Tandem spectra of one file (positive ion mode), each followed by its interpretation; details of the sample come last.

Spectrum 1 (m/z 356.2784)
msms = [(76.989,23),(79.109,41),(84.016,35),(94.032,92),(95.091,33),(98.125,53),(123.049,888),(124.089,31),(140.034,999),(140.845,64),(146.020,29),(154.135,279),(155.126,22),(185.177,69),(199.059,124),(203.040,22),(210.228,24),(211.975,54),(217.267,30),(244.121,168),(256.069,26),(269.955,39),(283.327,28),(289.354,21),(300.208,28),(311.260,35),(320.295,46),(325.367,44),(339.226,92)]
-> Best ion formula, uncertain: C20H38NO4+. (p = 0.78). RT = 345 s.
Fragment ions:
- 140.034 = C6H6NO3+

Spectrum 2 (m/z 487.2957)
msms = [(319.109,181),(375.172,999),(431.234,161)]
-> [M+H]+ of C29H43O4P; best candidate, uncertain: CC(C)(C)c1cc2c(c(C(C)(C)C)c1)OP(=O)(O)Oc1c(cc(C(C)(C)C)cc1C(C)(C)C)C2. Likely class: Organic phosphoric acids and derivatives. (p = 0.54). RT = 348 s.
Fragment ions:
- 431.234 = C25H36O4P+ (loss of C4H8)
- 375.172 = C21H28O4P+
- 319.109 = C17H20O4P+
Structure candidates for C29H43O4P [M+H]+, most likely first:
- CC(C)(C)c1cc2c(c(C(C)(C)C)c1)OP(=O)(O)Oc1c(cc(C(C)(C)C)cc1C(C)(C)C)C2: 54%
- CC(C)(C)c1ccc2c(C(C)(C)C)c1Cc1c(C(C)(C)C)ccc(c1C(C)(C)C)OP(=O)(O)O2: 4%
- COP1(=O)Oc2c(cc(C(C)(C)C)cc2C(C)(C)C)-c2cc(C(C)(C)C)cc(C(C)(C)C)c2O1: 4%
- CC(C)(C)c1cc2c(c(C(C)(C)C)c1)Cc1c(cc(C(C)(C)C)cc1C(C)(C)C)OP(=O)(O)O2: 4%
- none of these: 34%

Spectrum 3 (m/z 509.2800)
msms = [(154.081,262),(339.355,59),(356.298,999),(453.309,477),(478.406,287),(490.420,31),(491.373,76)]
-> Best ion formula, uncertain: C29H43NaO4P+. Another ion of the same compound would help confirm this. RT = 352 s

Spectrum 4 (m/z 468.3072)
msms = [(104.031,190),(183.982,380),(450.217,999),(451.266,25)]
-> Best ion formula, uncertain: C22H47NO7P+. Much of the strong signal is not assigned to this ion. RT = 365 s

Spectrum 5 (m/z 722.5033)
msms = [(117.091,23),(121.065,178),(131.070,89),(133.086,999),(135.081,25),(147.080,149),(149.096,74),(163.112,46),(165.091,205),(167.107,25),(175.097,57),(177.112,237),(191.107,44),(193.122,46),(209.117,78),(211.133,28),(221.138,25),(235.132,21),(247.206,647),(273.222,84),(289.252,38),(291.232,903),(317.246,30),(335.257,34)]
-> Tentatively CCCCCCCCCc1ccc(OCCOCCOCCOCCOCCOCCOCCOCCOCCOCCOCCO)cc1 or a related isomer (C37H68O12, [M+NH4]+). Likely class: Phenol ethers. (p = 0.53). RT = 377 s.
Fragment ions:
- 291.232 = C19H31O2+
- 273.222 = C19H29O+
- 247.206 = C17H27O+
- 209.117 = C12H17O3+
- 193.122 = C12H17O2+
- 191.107 = C12H15O2+
- 177.112 = C8H17O4+
- 175.097 = C8H15O4+
- 165.091 = C10H13O2+
- 163.112 = C11H15O+
- 149.096 = C10H13O+
- 147.080 = C10H11O+
- 133.086 = C6H13O3+
- 131.070 = C6H11O3+
- 121.065 = C8H9O+
Structure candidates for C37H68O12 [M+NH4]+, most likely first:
- CCCCCCCCCc1ccc(OCCOCCOCCOCCOCCOCCOCCOCCOCCOCCOCCO)cc1: 39%
- CCCCCCC(C)(C)c1ccc(OCCOCCOCCOCCOCCOCCOCCOCCOCCOCCOCCO)cc1: 5%
- CCC(C)CCC(CC)c1ccc(OCCOCCOCCOCCOCCOCCOCCOCCOCCOCCOCCO)cc1: 5%
- CCCCCC(C)(CC)c1ccc(OCCOCCOCCOCCOCCOCCOCCOCCOCCOCCOCCO)cc1: 4%
- none of these: 47%

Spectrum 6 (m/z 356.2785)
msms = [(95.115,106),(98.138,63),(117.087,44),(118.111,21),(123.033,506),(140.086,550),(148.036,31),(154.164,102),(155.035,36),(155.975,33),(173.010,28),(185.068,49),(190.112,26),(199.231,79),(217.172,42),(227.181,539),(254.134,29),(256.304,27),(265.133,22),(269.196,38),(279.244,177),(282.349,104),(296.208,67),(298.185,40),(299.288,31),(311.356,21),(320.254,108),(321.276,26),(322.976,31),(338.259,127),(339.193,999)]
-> Best ion formula, uncertain: C20H38NO4+. This scan alone may not settle the call. Much of the strong signal is not assigned to this ion. RT = 380 s

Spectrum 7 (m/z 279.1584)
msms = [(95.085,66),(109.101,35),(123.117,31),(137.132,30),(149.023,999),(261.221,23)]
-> Tentatively Dibutyl phthalate, CCCCOC(=O)c1ccccc1C(=O)OCCCC or a related isomer (C16H22O4, [M+H]+). Likely class: Benzene and substituted derivatives. (p = 0.51). RT = 383 s.
Fragment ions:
- 149.023 = C8H5O3+
- 95.085 = C7H11+
Structure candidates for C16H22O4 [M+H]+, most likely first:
- Dibutyl phthalate, CCCCOC(=O)c1ccccc1C(=O)OCCCC: 51%
- Diisobutyl phthalate, CC(C)COC(=O)c1ccccc1C(=O)OCC(C)C: 7%
- MEHP, CCCCC(CC)COC(=O)c1ccccc1C(=O)O: 5%
- none of these: 37%

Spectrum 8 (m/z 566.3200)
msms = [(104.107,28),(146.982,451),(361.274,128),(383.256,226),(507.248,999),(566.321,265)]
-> Probably LPC 20:4, C28H50NO7P, as [M+Na]+. (p = 0.85). RT = 384 s.
Fragment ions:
- 566.321 = precursor
- 507.248 = C25H41NaO7P+ (loss of C3H9N)
- 361.274 = C23H37O3+
- 146.982 = C2H5NaO4P+

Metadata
Species: Homo sapiens
Acquired on: LTQ Velos ETD
Clinical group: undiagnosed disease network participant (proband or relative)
Material: blood plasma
Method: LC-MS/MS lipidomics positive mode
Dataset: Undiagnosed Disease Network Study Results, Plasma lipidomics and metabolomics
